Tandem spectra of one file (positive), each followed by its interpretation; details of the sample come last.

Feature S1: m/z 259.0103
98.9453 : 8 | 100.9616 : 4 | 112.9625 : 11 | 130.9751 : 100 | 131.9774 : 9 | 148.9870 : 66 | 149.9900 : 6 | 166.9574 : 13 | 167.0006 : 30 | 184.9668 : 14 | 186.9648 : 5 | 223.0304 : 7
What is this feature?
Likely inorganic or metal-containing ion. This scan alone may not settle the call. (p = 0.55). RT 257 s.

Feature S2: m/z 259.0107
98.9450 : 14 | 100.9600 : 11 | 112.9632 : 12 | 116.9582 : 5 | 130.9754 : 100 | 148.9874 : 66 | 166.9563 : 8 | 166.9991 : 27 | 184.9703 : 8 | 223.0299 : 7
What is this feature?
Likely inorganic or metal-containing ion. This scan alone may not settle the call. (p = 0.78). RT 260 s.

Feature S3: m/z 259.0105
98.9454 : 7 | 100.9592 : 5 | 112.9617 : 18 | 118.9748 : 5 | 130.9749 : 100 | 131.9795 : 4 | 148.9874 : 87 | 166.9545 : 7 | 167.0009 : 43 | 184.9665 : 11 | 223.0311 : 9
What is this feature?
Likely inorganic or metal-containing ion. This scan alone may not settle the call. (p = 0.76). RT 263 s.

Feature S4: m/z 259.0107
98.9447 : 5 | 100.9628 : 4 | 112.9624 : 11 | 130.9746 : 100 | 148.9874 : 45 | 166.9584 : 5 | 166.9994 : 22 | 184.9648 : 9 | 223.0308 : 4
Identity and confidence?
Likely inorganic or metal-containing ion. This scan alone may not settle the call. (p = 0.78). RT 265 s.

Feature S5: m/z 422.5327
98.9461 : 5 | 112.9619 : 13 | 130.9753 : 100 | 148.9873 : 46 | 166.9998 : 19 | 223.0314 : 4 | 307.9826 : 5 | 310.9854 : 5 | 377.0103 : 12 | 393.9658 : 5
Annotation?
Likely inorganic or metal-containing ion. (p = 0.80). RT 274 s.

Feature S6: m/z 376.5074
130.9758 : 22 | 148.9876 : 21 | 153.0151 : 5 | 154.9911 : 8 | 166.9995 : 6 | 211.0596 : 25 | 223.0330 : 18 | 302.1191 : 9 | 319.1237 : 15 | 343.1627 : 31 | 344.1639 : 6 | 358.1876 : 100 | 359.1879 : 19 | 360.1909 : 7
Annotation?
Likely inorganic or metal-containing ion. This scan alone may not settle the call. (p = 0.78). RT 275 s.

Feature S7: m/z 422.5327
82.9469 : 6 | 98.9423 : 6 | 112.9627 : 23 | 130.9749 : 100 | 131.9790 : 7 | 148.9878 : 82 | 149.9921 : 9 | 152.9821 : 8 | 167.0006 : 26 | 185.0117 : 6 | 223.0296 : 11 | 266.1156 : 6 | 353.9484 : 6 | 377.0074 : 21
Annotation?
Likely inorganic or metal-containing ion. (p = 0.80). RT 276 s.

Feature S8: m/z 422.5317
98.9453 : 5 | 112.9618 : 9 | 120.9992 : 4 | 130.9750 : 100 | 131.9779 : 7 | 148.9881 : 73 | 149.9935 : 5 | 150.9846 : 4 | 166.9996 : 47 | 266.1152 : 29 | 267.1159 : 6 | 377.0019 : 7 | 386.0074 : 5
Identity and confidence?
Likely inorganic or metal-containing ion. This scan alone may not settle the call. (p = 0.78). RT 278 s.

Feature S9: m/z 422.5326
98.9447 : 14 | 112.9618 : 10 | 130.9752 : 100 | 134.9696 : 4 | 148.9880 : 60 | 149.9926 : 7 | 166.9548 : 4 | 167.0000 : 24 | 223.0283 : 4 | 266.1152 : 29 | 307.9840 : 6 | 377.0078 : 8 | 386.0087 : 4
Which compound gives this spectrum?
Likely inorganic or metal-containing ion. This scan alone may not settle the call. (p = 0.78). RT 279 s.

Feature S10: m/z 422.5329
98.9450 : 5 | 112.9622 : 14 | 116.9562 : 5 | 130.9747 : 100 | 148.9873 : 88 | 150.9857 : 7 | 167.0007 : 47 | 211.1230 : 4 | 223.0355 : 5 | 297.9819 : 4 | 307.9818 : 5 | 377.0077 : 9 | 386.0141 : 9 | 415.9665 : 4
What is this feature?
Likely inorganic or metal-containing ion. (p = 0.80). RT 281 s.

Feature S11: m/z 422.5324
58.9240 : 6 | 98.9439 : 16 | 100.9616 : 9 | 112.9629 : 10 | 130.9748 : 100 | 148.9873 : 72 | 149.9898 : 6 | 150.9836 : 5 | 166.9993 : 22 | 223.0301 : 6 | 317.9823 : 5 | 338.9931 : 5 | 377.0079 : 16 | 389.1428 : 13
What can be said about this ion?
Likely inorganic or metal-containing ion. (p = 0.80). RT 282 s.

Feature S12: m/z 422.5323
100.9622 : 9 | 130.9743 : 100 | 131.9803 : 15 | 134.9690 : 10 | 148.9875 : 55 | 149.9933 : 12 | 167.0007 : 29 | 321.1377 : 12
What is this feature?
Likely inorganic or metal-containing ion. (p = 0.80). RT 316 s.

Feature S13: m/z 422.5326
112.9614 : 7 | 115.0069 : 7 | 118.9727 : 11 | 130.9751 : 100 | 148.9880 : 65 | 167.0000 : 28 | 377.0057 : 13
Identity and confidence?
Likely inorganic or metal-containing ion. (p = 0.80). RT 317 s.

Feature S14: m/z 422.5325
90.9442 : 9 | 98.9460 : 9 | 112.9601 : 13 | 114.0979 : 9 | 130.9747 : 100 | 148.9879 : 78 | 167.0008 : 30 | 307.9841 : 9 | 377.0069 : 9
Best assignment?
Likely inorganic or metal-containing ion. (p = 0.80). RT 319 s.

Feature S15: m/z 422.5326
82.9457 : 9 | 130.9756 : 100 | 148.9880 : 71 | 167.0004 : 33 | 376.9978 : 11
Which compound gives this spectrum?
Likely inorganic or metal-containing ion. This scan alone may not settle the call. (p = 0.78). RT 322 s.

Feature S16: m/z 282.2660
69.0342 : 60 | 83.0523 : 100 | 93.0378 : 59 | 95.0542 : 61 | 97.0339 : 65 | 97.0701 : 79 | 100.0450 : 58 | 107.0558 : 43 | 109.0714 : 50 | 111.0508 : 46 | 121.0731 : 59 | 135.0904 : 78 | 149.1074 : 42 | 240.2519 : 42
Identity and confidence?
No formula scored well. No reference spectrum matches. RT 357 s.

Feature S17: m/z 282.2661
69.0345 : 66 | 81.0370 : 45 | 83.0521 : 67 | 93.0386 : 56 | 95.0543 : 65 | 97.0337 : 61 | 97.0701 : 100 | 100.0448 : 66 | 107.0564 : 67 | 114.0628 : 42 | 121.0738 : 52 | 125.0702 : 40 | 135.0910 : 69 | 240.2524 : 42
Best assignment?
No formula scored well. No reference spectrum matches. RT 361 s.

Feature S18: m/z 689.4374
194.9816 : 100 | 495.4375 : 10 (C29H60NaO4+) | 496.4407 : 11 | 517.4154 : 5 | 686.4343 : 5 | 689.4421 : 14 (C34H67NaO10P+ (precursor))
What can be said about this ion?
Best ion formula, uncertain: C34H67NaO10P+. RT 367 s.

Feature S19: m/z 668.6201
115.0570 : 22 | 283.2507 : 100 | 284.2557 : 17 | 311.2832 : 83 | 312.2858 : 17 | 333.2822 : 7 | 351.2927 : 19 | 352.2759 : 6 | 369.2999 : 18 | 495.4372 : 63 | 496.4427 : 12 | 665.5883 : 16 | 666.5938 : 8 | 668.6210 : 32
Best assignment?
Best ion formula, uncertain: C41H82NO5+. The call may need more than this one scan. RT 368 s.

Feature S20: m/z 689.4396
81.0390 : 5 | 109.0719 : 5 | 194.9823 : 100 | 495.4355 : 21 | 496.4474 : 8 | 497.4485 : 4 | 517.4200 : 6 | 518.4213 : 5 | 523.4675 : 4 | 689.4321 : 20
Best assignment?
Best ion formula, uncertain: C34H67NaO10P+. RT 368 s.

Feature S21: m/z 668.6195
97.0711 : 7 | 109.0727 : 9 | 115.0580 : 30 | 283.2507 : 100 | 284.2528 : 24 | 311.2827 : 90 | 312.2873 : 22 | 351.2904 : 25 (C22H39O3+) | 369.2981 : 13 | 495.4383 : 67 | 496.4430 : 16 | 665.5848 : 12 | 666.5911 : 16 | 668.6127 : 24 (C41H82NO5+ (precursor))
Best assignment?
Best ion formula, uncertain: C41H82NO5+. The call may need more than this one scan. (p = 0.66). RT 370 s.

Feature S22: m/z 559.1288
123.0138 : 2 (C6H5NS+•) | 223.0450 : 2 | 268.9879 : 1 | 301.0498 : 2 | 357.0565 : 4 | 559.1290 : 100 (C26H25ClN6NaO3S+ (precursor))
Identity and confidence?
Best ion formula, uncertain: C26H25ClN6NaO3S+. This scan alone may not settle the call. (p = 0.69). RT 370 s.
Candidates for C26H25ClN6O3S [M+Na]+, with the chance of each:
N#CCCN(C1CCCC1)S(=O)(=O)c1ccc(Nc2ncc3c(n2)-c2ccc(Cl)cc2NC(=O)C3)cc1, p=0.08
[C-]#[N+]CCN(C1CCCC1)S(=O)(=O)c1ccc(Nc2ncc3c(n2)-c2ccc(Cl)cc2NC(=O)C3)cc1, p=0.03
none of these, p=0.89

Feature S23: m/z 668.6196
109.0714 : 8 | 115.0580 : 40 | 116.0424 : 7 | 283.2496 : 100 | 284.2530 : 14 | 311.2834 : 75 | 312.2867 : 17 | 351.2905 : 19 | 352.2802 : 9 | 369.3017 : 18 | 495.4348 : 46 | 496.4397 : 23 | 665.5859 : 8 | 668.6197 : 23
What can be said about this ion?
Best ion formula, uncertain: C41H82NO5+. The call may need more than this one scan. RT 373 s.

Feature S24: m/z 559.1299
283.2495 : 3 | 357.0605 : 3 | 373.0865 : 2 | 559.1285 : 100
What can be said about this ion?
Best ion formula, uncertain: C26H25ClN6NaO3S+. This scan alone may not settle the call. (p = 0.69). RT 374 s.
Candidates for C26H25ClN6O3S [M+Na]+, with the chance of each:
N#CCCN(C1CCCC1)S(=O)(=O)c1ccc(Nc2ncc3c(n2)-c2ccc(Cl)cc2NC(=O)C3)cc1, p=0.08
[C-]#[N+]CCN(C1CCCC1)S(=O)(=O)c1ccc(Nc2ncc3c(n2)-c2ccc(Cl)cc2NC(=O)C3)cc1, p=0.03
none of these, p=0.89

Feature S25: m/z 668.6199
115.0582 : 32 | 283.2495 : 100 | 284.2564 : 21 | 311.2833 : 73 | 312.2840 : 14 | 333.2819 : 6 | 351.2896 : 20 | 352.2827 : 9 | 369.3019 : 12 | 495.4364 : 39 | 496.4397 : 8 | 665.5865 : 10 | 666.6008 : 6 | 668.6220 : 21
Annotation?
Best ion formula, uncertain: C41H82NO5+. The call may need more than this one scan. RT 374 s.

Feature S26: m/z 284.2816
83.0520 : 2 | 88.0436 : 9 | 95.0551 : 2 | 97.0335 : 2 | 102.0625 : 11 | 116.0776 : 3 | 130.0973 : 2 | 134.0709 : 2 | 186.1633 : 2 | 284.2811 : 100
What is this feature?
No formula scored well. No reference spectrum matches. RT 382 s.

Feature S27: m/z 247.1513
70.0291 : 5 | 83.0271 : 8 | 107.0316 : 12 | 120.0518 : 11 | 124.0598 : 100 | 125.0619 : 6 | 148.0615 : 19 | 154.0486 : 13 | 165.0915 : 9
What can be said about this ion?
Low-mass fragments fit 70.0291 C3H4NO+. No formula scored well. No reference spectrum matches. RT 385 s.

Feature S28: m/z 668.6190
115.0589 : 31 | 283.2513 : 98 | 284.2528 : 11 | 311.2825 : 100 | 312.2857 : 16 | 351.2897 : 18 (C22H39O3+) | 352.2786 : 16 | 369.3011 : 16 (C22H41O4+) | 370.3029 : 6 | 495.4363 : 38 | 496.4370 : 13 | 665.5811 : 11 | 666.5836 : 8 | 668.6181 : 29 (C41H82NO5+ (precursor))
What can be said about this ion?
Best ion formula, uncertain: C41H82NO5+. This scan alone may not settle the call. (p = 0.75). RT 393 s.

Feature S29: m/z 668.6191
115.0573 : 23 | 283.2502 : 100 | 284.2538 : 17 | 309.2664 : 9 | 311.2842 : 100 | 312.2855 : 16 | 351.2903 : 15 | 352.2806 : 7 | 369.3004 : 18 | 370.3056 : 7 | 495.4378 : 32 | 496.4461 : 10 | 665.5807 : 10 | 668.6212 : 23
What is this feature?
Best ion formula, uncertain: C41H82NO5+. This scan alone may not settle the call. RT 397 s.

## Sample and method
Organism: Staphylococcus sp.
Mass spectrometer: impact HD
Study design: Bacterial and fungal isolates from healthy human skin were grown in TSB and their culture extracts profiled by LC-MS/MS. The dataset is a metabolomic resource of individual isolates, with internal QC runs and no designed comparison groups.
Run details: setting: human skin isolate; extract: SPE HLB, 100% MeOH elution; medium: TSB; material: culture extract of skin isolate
Data set: Human Skin Microbiome Isolates
